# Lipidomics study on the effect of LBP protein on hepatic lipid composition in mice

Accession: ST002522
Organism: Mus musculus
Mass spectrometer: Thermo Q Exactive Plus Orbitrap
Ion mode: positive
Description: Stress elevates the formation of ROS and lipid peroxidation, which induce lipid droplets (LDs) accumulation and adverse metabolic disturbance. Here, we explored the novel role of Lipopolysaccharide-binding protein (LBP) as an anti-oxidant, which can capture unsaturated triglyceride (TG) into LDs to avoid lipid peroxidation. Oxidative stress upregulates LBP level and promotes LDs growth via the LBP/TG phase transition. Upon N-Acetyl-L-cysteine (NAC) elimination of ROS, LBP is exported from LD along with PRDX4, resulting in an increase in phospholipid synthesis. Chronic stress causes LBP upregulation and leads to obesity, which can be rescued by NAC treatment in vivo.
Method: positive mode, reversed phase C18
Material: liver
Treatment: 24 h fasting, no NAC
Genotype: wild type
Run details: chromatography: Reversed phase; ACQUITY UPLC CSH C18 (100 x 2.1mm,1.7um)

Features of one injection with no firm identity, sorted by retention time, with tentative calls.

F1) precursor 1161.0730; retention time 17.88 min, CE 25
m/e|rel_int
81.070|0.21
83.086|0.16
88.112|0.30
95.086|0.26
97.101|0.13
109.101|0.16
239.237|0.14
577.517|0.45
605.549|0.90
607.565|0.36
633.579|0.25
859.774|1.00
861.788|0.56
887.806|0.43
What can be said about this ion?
By mass alone: 109.101 C8H13+, 97.101 C7H13+, 95.086 C7H11+, 88.112 C5H14N+, 83.086 C6H11+, 81.070 C6H9+. Formula: undetermined. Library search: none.

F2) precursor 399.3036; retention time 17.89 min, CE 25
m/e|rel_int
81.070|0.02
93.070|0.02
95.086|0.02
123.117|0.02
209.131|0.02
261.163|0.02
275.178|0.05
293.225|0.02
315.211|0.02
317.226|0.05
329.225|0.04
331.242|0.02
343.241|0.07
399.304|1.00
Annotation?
Precursor loses C5H8 to 331.242. By mass alone: 123.117 C9H15+, 95.086 C7H11+, 93.070 C7H9+, 81.070 C6H9+. Formula: undetermined. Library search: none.

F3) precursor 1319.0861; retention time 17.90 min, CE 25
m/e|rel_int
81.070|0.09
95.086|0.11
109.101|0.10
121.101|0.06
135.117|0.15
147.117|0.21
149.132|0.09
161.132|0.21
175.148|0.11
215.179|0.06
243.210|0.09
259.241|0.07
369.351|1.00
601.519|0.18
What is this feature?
By mass alone: 161.132 C12H17+, 149.132 C11H17+, 147.117 C11H15+, 135.117 C10H15+, 121.101 C9H13+, 109.101 C8H13+, 95.086 C7H11+, 81.070 C6H9+. Formula: undetermined. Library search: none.

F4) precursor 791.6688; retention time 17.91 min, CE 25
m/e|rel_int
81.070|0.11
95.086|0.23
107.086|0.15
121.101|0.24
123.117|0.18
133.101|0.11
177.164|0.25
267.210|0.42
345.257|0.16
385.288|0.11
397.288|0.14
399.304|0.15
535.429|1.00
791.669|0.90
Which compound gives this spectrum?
By mass alone: 133.101 C10H13+, 123.117 C9H15+, 121.101 C9H13+, 107.086 C8H11+, 95.086 C7H11+, 81.070 C6H9+. Formula: undetermined. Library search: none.

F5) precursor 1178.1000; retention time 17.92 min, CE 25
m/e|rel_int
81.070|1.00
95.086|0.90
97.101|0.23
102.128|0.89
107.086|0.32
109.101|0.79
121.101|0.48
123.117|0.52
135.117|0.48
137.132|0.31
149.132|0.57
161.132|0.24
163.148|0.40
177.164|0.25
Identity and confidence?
By mass alone: 163.148 C12H19+, 161.132 C12H17+, 149.132 C11H17+, 137.132 C10H17+, 135.117 C10H15+, 123.117 C9H15+, 121.101 C9H13+, 109.101 C8H13+, 107.086 C8H11+, 102.128 C6H16N+, 97.101 C7H13+, 95.086 C7H11+, 81.070 C6H9+. Formula: undetermined. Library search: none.

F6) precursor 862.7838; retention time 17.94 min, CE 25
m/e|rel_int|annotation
81.070|0.25|C6H9+
83.086|0.28|C6H11+
85.102|0.16|C6H13+
95.086|0.29|C7H11+
97.101|0.31|C7H13+
109.101|0.20|C8H13+
311.294|0.24|C20H39O2+
563.494|0.34|C35H65NO4+•
565.518|1.00|C36H69O4+
575.502|0.89|C37H67O4+
577.517|0.21|
589.513|0.85|
591.611|0.25|C40H79O2+
603.532|0.20|
What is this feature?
The ion is C54H104NO6+. A better scan would help confirm this.

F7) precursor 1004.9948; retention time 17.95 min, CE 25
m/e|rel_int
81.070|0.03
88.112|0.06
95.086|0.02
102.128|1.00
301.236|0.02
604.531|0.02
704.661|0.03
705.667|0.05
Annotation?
By mass alone: 102.128 C6H16N+, 88.112 C5H14N+. Formula: undetermined. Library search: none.

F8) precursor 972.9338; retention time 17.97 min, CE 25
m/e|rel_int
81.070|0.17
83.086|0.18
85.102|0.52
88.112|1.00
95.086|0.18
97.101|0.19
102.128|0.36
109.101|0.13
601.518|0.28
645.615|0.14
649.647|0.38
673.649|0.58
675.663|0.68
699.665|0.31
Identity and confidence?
By mass alone: 109.101 C8H13+, 102.128 C6H16N+, 97.101 C7H13+, 95.086 C7H11+, 88.112 C5H14N+, 85.102 C6H13+, 83.086 C6H11+, 81.070 C6H9+. Formula: undetermined. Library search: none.

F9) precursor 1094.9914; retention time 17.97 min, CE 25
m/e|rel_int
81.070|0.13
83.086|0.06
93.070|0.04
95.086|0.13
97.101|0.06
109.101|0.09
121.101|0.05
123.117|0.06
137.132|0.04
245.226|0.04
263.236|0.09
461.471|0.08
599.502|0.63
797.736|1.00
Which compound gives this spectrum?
By mass alone: 123.117 C9H15+, 109.101 C8H13+, 97.101 C7H13+, 95.086 C7H11+, 83.086 C6H11+, 81.070 C6H9+. Formula: undetermined. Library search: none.

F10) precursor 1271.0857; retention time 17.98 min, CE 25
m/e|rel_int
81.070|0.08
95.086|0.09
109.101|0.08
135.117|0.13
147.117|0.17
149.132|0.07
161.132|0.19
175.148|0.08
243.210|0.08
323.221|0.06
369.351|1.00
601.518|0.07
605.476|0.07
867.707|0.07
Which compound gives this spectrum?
By mass alone: 161.132 C12H17+, 149.132 C11H17+, 147.117 C11H15+, 135.117 C10H15+, 109.101 C8H13+, 95.086 C7H11+, 81.070 C6H9+. Formula: undetermined. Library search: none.

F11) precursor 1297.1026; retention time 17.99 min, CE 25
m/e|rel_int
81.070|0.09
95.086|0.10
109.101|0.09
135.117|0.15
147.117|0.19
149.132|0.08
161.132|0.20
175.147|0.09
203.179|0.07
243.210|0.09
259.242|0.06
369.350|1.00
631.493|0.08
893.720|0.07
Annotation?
By mass alone: 161.132 C12H17+, 147.117 C11H15+, 135.117 C10H15+, 109.101 C8H13+, 95.086 C7H11+, 81.070 C6H9+. Formula: undetermined. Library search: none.

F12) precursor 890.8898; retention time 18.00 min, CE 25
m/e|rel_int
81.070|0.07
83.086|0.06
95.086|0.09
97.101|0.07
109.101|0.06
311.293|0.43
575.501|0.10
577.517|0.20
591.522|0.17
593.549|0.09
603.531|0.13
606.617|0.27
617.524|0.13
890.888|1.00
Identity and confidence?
By mass alone: 109.101 C8H13+, 97.101 C7H13+, 95.086 C7H11+, 83.086 C6H11+, 81.070 C6H9+. Formula: undetermined. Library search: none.

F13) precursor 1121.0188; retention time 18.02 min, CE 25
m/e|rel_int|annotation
81.070|0.27|C6H9+
83.086|0.13|C6H11+
93.070|0.13|C7H9+
95.086|0.29|C7H11+
97.101|0.13|C7H13+
109.101|0.15|C8H13+
121.101|0.18|C9H13+
163.148|0.12|C12H19+
261.221|0.17|C18H29O+
489.502|0.14|C34H65O+
597.487|0.83|
625.518|0.12|C41H69O4+
823.752|0.86|C55H99O4+
825.768|1.00|C55H101O4+
What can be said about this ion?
Ion formula probably C73H134NO6+.

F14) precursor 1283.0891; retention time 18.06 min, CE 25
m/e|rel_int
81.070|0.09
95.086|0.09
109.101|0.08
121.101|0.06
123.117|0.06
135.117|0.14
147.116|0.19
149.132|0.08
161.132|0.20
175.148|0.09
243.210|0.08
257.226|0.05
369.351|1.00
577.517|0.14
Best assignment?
By mass alone: 161.132 C12H17+, 149.132 C11H17+, 147.116 C11H15+, 135.117 C10H15+, 123.117 C9H15+, 121.101 C9H13+, 109.101 C8H13+, 95.086 C7H11+, 81.070 C6H9+. Formula: undetermined. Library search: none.

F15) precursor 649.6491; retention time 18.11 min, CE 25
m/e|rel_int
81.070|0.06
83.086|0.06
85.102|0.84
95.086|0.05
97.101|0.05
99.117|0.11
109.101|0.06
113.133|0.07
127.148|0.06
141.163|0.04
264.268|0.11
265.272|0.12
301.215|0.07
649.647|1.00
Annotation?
Formula candidates: C43H85O3+ 0.72. Top candidate: [M+H]+ of C43H84O3. If C43H85O3+: fragments: 141.163 C10H21+, 127.148 C9H19+, 113.133 C8H17+, 109.101 C8H13+, 99.117 C7H15+, 97.101 C7H13+, 95.086 C7H11+, 85.102 C6H13+, 83.086 C6H11+, 81.070 C6H9+. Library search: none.

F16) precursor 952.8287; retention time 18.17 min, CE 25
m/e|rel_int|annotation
81.070|0.64|C6H9+
83.086|0.33|C6H11+
95.086|0.68|C7H11+
97.101|0.31|C7H13+
102.128|0.38|
109.101|0.34|C8H13+
121.101|0.29|C9H13+
603.532|0.87|
605.546|0.43|
607.561|0.32|
631.566|0.36|C41H75O4+
651.532|0.36|
653.549|1.00|C43H73O4+
655.566|0.42|C43H75O4+
Annotation?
Ion formula probably C61H110NO6+. Likely class: Glycerolipids.

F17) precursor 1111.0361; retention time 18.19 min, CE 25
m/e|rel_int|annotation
81.070|0.15|C6H9+
83.086|0.09|C6H11+
95.086|0.17|C7H11+
97.101|0.10|C7H13+
109.101|0.11|C8H13+
121.101|0.07|C9H13+
123.117|0.06|C9H15+
135.117|0.07|C10H15+
263.236|0.09|C18H31O+
265.252|0.07|
475.487|0.13|C33H63O+
601.518|1.00|
811.752|0.84|C54H99O4+
813.767|0.89|C54H101O4+
Annotation?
The ion is C72H136NO6+. Likely class: Glycerolipids.

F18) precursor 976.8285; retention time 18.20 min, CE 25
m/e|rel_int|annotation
81.070|0.13|C6H9+
83.086|0.10|C6H11+
85.102|0.14|C6H13+
88.112|1.00|C5H14N+
95.086|0.14|C7H11+
97.101|0.08|C7H13+
102.128|0.68|C6H16N+
109.101|0.09|C8H13+
629.543|0.09|
631.566|0.15|C41H75O4+
675.662|0.12|
677.543|0.07|
679.556|0.08|
703.696|0.17|C47H91O3+
What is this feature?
Ion formula probably C63H110NO6+.

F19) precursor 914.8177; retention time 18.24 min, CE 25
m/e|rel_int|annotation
81.070|0.29|C6H9+
83.086|0.17|C6H11+
88.112|0.37|
95.086|0.30|C7H11+
109.101|0.20|C8H13+
121.101|0.17|C9H13+
123.117|0.15|C9H15+
149.132|0.12|C11H17+
599.505|0.33|C39H67O4+
601.517|1.00|C39H69O4+
603.533|0.19|C39H71O4+
615.529|0.82|
617.548|1.00|
914.806|0.16|
What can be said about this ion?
The ion is C58H108NO6+.

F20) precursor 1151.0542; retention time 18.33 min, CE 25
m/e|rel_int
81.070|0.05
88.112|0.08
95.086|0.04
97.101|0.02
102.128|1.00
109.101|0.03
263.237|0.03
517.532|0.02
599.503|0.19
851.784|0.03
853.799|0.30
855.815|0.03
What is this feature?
By mass alone: 102.128 C6H16N+, 88.112 C5H14N+. Formula: undetermined. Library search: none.

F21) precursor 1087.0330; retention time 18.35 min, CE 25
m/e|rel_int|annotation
81.070|0.13|C6H9+
83.086|0.13|C6H11+
95.086|0.17|C7H11+
97.101|0.11|C7H13+
109.101|0.12|C8H13+
111.117|0.06|C8H15+
123.117|0.06|C9H15+
265.251|0.09|
475.486|0.11|C33H63O+
577.518|0.93|
603.533|0.11|C39H71O4+
787.753|1.00|C52H99O4+
789.766|0.06|
813.768|0.89|C54H101O4+
Annotation?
C70H136NO6+; most likely C70H132O6 as [M+NH4]+. No structure assigned.

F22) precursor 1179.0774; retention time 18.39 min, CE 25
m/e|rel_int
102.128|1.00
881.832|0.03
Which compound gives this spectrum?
Ion formula probably C77H142NO6+. The selected precursor is its M+2 isotope peak.

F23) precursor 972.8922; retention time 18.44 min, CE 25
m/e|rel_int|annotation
81.070|0.07|C6H9+
88.112|1.00|C5H14N+
89.116|0.05|
91.055|0.04|
93.070|0.04|C7H9+
95.086|0.08|C7H11+
102.128|0.36|C6H16N+
109.101|0.05|C8H13+
119.086|0.05|C9H11+
121.101|0.03|
131.086|0.04|
133.101|0.04|C10H13+
627.535|0.06|
651.532|0.06|
Best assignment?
Ion formula probably C60H119NNaO6+. This ion alone may not settle the call.

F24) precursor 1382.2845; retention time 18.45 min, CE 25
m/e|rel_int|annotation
81.070|1.00|C6H9+
95.086|0.91|C7H11+
107.086|0.36|C8H11+
109.101|0.70|C8H13+
121.101|0.54|C9H13+
123.117|0.53|C9H15+
135.117|0.42|C10H15+
137.132|0.31|C10H17+
147.116|0.26|C11H15+
149.132|0.59|C11H17+
161.132|0.29|C12H17+
163.148|0.41|C12H19+
177.164|0.29|C13H21+
189.163|0.24|C14H21+
Identity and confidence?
Tentatively Dolichol-20, CC(C)=CCCC(C)=CCCC(C)=CCCC(C)=CCCC(C)=CCCC(C)=CCCC(C)=CCCC(C)=CCCC(C)=CCCC(C)=CCCC(C)=CCCC(C)=CCCC(C)=CCCC(C)=CCCC(C)=CCCC(C)=CCCC(C)=CCCC(C)=CCCC(C)=CCCC(C)CCO (C100H164O, [M+H]+).
Candidates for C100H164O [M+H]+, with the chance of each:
Dolichol-20, CC(C)=CCCC(C)=CCCC(C)=CCCC(C)=CCCC(C)=CCCC(C)=CCCC(C)=CCCC(C)=CCCC(C)=CCCC(C)=CCCC(C)=CCCC(C)=CCCC(C)=CCCC(C)=CCCC(C)=CCCC(C)=CCCC(C)=CCCC(C)=CCCC(C)=CCCC(C)CCO (51%)
none of these (49%)

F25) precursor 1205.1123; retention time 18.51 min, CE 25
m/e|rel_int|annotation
81.070|0.37|C6H9+
83.086|0.24|C6H11+
95.086|0.39|C7H11+
109.101|0.21|C8H13+
203.179|0.28|
337.272|0.33|C19H38NaO3+
339.288|0.25|C19H40NaO3+
597.488|0.28|
599.505|0.47|
625.520|0.42|
883.847|1.00|
905.825|0.28|
907.842|0.39|
909.869|0.31|C61H113O4+
Identity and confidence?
Ion formula probably C77H147NNaO6+. This ion alone may not settle the call.

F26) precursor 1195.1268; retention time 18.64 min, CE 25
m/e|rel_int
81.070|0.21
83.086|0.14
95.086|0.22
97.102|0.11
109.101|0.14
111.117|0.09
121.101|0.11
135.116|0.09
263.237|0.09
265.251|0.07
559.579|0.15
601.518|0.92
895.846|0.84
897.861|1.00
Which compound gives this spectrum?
By mass alone: 121.101 C9H13+, 111.117 C8H15+, 109.101 C8H13+, 97.102 C7H13+, 95.086 C7H11+, 83.086 C6H11+, 81.070 C6H9+. Formula: undetermined. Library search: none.

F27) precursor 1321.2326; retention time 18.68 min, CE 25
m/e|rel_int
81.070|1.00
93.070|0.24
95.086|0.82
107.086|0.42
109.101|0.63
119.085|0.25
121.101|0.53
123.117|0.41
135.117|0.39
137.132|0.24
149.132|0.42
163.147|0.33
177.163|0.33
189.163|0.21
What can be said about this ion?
By mass alone: 149.132 C11H17+, 137.132 C10H17+, 135.117 C10H15+, 123.117 C9H15+, 121.101 C9H13+, 119.085 C9H11+, 109.101 C8H13+, 107.086 C8H11+, 95.086 C7H11+, 93.070 C7H9+, 81.070 C6H9+. Formula: undetermined. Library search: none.

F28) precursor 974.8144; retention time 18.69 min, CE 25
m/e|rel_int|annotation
79.055|0.05|C6H7+
81.070|0.14|C6H9+
83.086|0.06|C6H11+
88.112|1.00|C5H14N+
91.055|0.05|C7H7+
93.070|0.07|C7H9+
95.086|0.14|C7H11+
102.128|0.57|C6H16N+
109.101|0.08|C8H13+
119.086|0.07|C9H11+
121.101|0.07|C9H13+
629.550|0.15|
653.549|0.05|
677.551|0.08|
Which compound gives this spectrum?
Ion formula probably C61H109NNaO6+. This ion alone may not settle the call.

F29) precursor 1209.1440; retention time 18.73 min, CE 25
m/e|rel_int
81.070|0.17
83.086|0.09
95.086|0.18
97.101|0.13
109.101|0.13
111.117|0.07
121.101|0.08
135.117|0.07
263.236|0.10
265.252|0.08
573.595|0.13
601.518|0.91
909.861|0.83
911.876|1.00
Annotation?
By mass alone: 135.117 C10H15+, 121.101 C9H13+, 111.117 C8H15+, 109.101 C8H13+, 97.101 C7H13+, 95.086 C7H11+, 83.086 C6H11+, 81.070 C6H9+. Formula: undetermined. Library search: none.
